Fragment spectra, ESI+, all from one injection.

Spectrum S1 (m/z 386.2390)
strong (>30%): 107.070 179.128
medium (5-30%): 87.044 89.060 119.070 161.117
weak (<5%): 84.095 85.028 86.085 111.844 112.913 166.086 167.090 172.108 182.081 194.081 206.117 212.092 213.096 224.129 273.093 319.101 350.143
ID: By mass alone: 161.117 C8H17O3+, 119.070 C5H11O3+, 107.070 C4H11O3+, 89.060 C4H9O2+, 87.044 C4H7O2+. Possible markers: 89.060 (polyethylene glycol unit). Ranked ion formulas (unconfirmed): C16H36NO9+ 0.45. Observed at 0.7 min.

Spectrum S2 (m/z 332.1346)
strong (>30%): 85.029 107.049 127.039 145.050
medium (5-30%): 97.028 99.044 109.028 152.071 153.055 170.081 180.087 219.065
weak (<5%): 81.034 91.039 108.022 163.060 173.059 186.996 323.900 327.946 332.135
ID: Tentatively O=C(O)Cc1ccc(OC2OC(CO)C(O)C(O)C2O)cc1 or a related isomer (C14H18O8, [M+NH4]+). Class: Organooxygen compounds. Observed at 0.8 min.
Chance of each structure for C14H18O8 [M+NH4]+: 25% O=C(O)Cc1ccc(OC2OC(CO)C(O)C(O)C2O)cc1; 5% O=C(Cc1ccc(O)cc1)OC1OC(CO)C(O)C(O)C1O (in silico); 4% 2-Hydroxyphenylacetic acid O-b-glucoside, O=C(O)Cc1ccccc1OC1OC(CO)C(O)C(O)C1O; 4% Mandelic acid O-Glucopyranoside, O=C(O)C(OC1OC(CO)C(O)C(O)C1O)c1ccccc1; 62% none of these
Fragment ions: 81.034: C5H5O+; 85.029: C4H5O2+; 91.039: C3H7O3+; 97.028: C5H5O2+; 99.044: C5H7O2+; 107.049: C7H7O+; 109.028: C6H5O2+; 127.039: C6H7O3+; 145.050: C6H9O4+; 152.071: C8H10NO2+; 153.055: C8H9O3+; 170.081: C8H12NO3+; 180.087: C6H14NO5+; 219.065: C12H11O4+; 332.135: C14H22NO8+ (precursor)

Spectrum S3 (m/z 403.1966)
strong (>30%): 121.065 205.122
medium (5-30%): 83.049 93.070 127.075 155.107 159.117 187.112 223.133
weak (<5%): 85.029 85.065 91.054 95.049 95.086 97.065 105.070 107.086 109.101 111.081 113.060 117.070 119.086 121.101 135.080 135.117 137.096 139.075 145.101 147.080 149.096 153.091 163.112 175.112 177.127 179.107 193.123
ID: Likely formula C19H30O9 ([M+H]+, ion C19H31O9+). Observed at 1.5 min.
Fragment ions: 83.049: C5H7O+; 93.070: C7H9+; 121.065: C8H9O+; 127.075: C7H11O2+; 149.096: C10H13O+; 155.107: C9H15O2+; 159.117: C12H15+; 187.112: C13H15O+; 205.122: C13H17O2+; 223.133: C13H19O3+

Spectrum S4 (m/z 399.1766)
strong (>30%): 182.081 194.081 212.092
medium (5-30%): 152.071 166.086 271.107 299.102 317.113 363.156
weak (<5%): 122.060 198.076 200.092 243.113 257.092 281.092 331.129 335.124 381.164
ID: Best ion formula, uncertain: C18H27N2O8+. Observed at 1.7 min.
Fragment ions: 152.071: C8H10NO2+; 166.086: C9H12NO2+; 182.081: C9H12NO3+; 194.081: C10H12NO3+; 200.092: C9H14NO4+; 212.092: C10H14NO4+; 271.107: C15H15N2O3+; 299.102: C16H15N2O4+; 317.113: C16H17N2O5+ (loss of C2H10O3); 363.156: C18H23N2O6+ (loss of 2 H2O)

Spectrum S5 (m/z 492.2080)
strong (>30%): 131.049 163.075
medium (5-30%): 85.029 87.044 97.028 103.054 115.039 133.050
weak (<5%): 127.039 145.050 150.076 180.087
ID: Tentatively COc1cc(C=CCO)ccc1OC1OC(COC2OCC(O)(CO)C2O)C(O)C(O)C1O or a related isomer (C21H30O12, [M+NH4]+). Observed at 1.7 min.
Chance of each structure for C21H30O12 [M+NH4]+: 6% COc1cc(C=CCO)ccc1OC1OC(CO)C(O)C(OC2OCC(O)(CO)C2O)C1O; 4% COc1cc(C=CCOC2OC(COC3OCC(O)(CO)C3O)C(O)C(O)C2O)ccc1O; 4% COc1cc(C=CCO)ccc1OC1OC(COC2OCC(O)(CO)C2O)C(O)C(O)C1O; 86% none of these
Fragment ions: 85.029: C4H5O2+; 87.044: C4H7O2+; 97.028: C5H5O2+; 103.054: C8H7+; 115.039: C5H7O3+; 131.049: C9H7O+; 133.050: C5H9O4+; 150.076: C5H12NO4+; 163.075: C10H11O2+

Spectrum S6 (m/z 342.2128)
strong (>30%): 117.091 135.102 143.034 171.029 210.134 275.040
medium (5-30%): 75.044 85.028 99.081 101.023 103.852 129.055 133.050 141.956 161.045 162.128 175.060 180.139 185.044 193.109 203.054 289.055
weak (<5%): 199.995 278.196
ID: Best ion formula, uncertain: C14H32NO8+. This spectrum alone may not be enough to confirm it. Observed at 0.5 min.
Fragment ions: 75.044: C3H7O2+; 85.028: C4H5O2+; 99.081: C6H11O+; 101.023: C4H5O3+; 117.091: C6H13O2+; 129.055: C6H9O3+; 133.050: C5H9O4+; 135.102: C6H15O3+; 143.034: C6H7O4+; 161.045: C6H9O5+; 162.128: C11H16N+; 171.029: C7H7O5+; 175.060: C7H11O5+; 185.044: C8H9O5+; 210.134: C8H20NO5+; 278.196: C13H28NO5+ (loss of CH2O2 + H2O)

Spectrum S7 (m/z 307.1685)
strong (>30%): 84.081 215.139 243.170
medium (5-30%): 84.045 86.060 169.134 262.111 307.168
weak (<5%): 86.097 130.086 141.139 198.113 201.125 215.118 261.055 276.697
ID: Ranked ion formulas (unconfirmed): C13H27N2O4S+ 0.72. Top candidate: [M+H]+ of C13H26N2O4S. If C13H27N2O4S+: assigned ions: 262.111 C11H20NO4S+, 243.170 C12H23N2O3+, 215.139 C10H19N2O3+, 169.134 C9H17N2O+, 86.060 C4H8NO+, 84.081 C5H10N+, 84.045 C4H6NO+. Observed at 1.1 min.

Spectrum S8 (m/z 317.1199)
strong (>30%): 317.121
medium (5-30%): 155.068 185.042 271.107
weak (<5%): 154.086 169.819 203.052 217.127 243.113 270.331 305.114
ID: Likely formula C12H22O8 ([M+Na]+, ion C12H22NaO8+). Observed at 1.5 min.
Fragment ions: 155.068: C6H12NaO3+; 185.042: C6H10NaO5+; 203.052: C6H12NaO6+; 317.121: C12H22NaO8+ (precursor)

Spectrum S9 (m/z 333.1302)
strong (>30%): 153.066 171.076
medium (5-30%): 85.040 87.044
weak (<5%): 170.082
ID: Losses from the precursor: C6H10O5 to 171.076, C6H12O6 to 153.066. Ranked ion formulas (unconfirmed): C13H21N2O8+ 0.59; C14H25N2O3S2+ 0.33. Top candidate: [M+H]+ of C13H20N2O8. If C13H21N2O8+: assigned ions: 171.076 C7H11N2O3+, 153.066 C7H9N2O2+, 87.044 C4H7O2+, 85.040 C3H5N2O+. Observed at 0.5 min.

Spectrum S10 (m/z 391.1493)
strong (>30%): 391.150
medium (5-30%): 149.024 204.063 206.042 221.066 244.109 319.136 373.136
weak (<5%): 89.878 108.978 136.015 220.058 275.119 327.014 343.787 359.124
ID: Ranked ion formulas (unconfirmed): C19H23N2O7+ 0.27. Observed at 1.7 min.

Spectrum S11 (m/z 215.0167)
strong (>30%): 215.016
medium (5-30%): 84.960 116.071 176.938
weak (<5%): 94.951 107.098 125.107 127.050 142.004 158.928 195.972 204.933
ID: Composition C6H8NaO7+; not identified further. This ion alone may not settle the call. Observed at 0.6 min.

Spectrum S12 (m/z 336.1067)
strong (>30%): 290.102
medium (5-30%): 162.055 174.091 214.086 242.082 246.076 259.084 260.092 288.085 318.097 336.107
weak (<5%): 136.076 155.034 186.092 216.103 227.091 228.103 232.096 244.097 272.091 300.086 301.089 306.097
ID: Likely formula C16H17NO7 ([M+H]+, ion C16H18NO7+). Observed at 1.7 min.
Chance of each structure for C16H17NO7 [M+H]+: 13% Salfredin A7, CC(C(=O)O)C1Cc2c(cc3c(c2O)CN(C(C)C(=O)O)C3=O)O1; 3% CCN1C(=O)c2c(cc3c(c2O)OCO3)C2=CC(O)C(O)C(O)C21; 84% none of these
Fragment ions: 162.055: C9H8NO2+; 174.091: C11H12NO+; 214.086: C13H12NO2+; 242.082: C14H12NO3+ (loss of C2H6O4); 244.097: C14H14NO3+ (loss of C2H4O4); 246.076: C13H12NO4+ (loss of C3H6O3); 260.092: C14H14NO4+ (loss of C2H4O3); 272.091: C15H14NO4+ (loss of CH2O2 + H2O); 290.102: C15H16NO5+ (loss of CH2O2); 318.097: C16H16NO6+ (loss of H2O); 336.107: C16H18NO7+ (precursor)

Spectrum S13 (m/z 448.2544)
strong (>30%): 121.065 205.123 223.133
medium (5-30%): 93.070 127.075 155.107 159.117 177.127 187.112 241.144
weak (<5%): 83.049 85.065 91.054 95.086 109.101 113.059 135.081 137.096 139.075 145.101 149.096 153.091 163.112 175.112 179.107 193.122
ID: Best ion formula, uncertain: C21H38NO9+. Observed at 1.4 min.
Fragment ions: 83.049: C5H7O+; 93.070: C7H9+; 121.065: C8H9O+; 127.075: C7H11O2+; 155.107: C9H15O2+; 159.117: C12H15+; 177.127: C12H17O+; 187.112: C13H15O+; 205.123: C13H17O2+; 223.133: C13H19O3+; 241.144: C13H21O4+

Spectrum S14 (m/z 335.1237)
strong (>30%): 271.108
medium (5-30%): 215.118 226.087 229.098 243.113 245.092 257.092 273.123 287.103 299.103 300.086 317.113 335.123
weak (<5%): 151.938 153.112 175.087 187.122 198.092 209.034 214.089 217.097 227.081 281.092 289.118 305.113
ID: Likely formula C16H18N2O6 ([M+H]+, ion C16H19N2O6+). Observed at 1.5 min.
Fragment ions: 215.118: C13H15N2O+; 226.087: C14H12NO2+; 229.098: C13H13N2O2+; 243.113: C14H15N2O2+ (loss of C2H4O4); 245.092: C13H13N2O3+ (loss of C3H6O3); 257.092: C14H13N2O3+ (loss of C2H6O3); 271.108: C15H15N2O3+ (loss of CH2O2 + H2O); 273.123: C15H17N2O3+ (loss of CH2O3); 287.103: C15H15N2O4+ (loss of CH4O2); 299.103: C16H15N2O4+ (loss of 2 H2O); 300.086: C16H14NO5+ (loss of H2O + NH3); 317.113: C16H17N2O5+ (loss of H2O); 335.123: C16H19N2O6+ (precursor)

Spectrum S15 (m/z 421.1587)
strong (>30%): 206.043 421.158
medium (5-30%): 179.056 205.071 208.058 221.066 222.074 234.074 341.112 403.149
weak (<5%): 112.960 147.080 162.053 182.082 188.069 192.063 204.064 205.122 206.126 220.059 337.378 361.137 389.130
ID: Best ion formula, uncertain: C18H26N2NaO8+. Observed at 1.6 min.
Fragment ions: 162.053: C7H9NNaO2+; 179.056: C6H11O6+; 182.082: C9H12NO3+; 192.063: C8H11NNaO3+; 205.071: C8H13O6+; 206.043: C8H9NNaO4+; 208.058: C8H11NNaO4+; 221.066: C8H13O7+; 222.074: C9H13NNaO4+; 234.074: C10H13NNaO4+; 361.137: C16H22N2NaO6+ (loss of C2H4O2); 403.149: C18H24N2NaO7+ (loss of H2O); 421.158: C18H26N2NaO8+ (precursor)

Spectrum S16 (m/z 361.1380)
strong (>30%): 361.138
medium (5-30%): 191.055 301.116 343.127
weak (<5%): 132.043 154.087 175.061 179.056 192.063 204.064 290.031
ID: Likely formula C16H22N2O6 ([M+Na]+, ion C16H22N2NaO6+). This ion alone may not settle the call. Observed at 1.4 min.
Fragment ions: 132.043: C6H7NNaO+; 154.087: C8H12NO2+; 175.061: C7H11O5+; 179.056: C6H11O6+; 191.055: C7H11O6+; 192.063: C8H11NNaO3+; 204.064: C9H11NNaO3+; 301.116: C14H18N2NaO4+ (loss of C2H4O2); 343.127: C16H20N2NaO5+ (loss of H2O); 361.138: C16H22N2NaO6+ (precursor)

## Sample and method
Source: Cucumis melo
Mass spectrometer: Q Exactive
Study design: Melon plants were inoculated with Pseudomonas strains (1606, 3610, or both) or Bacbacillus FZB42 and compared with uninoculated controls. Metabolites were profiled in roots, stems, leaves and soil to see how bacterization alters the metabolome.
Material: leaf 5
Treatment: uninoculated control
Dataset: bacterized plants
